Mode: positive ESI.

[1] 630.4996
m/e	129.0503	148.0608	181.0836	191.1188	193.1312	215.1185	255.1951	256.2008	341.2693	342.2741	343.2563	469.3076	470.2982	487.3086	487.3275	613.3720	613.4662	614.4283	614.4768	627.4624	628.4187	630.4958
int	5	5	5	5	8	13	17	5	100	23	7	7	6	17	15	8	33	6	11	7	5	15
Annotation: Likely formula C35H64O8 ([M+NH4]+, ion C35H68NO8+). A better scan would help confirm this. Confidence 0.87. Elutes at 544 s.
Peak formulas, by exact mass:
- 255.1951 C15H27O3+
- 341.2693 C20H37O4+
- 487.3275 C26H47O8+
- 613.4662 C35H65O8+
- 630.4958 precursor

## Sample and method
Species: Homo sapiens
Acquired on: maXis
Preparation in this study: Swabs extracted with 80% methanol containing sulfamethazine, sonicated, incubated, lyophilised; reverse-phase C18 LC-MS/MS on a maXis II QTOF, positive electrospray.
Material: skin swab
Treatment: decomposition of donor body outdoors
Extract: 80% methanol
Method: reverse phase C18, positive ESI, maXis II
Clinical group: deceased
Study: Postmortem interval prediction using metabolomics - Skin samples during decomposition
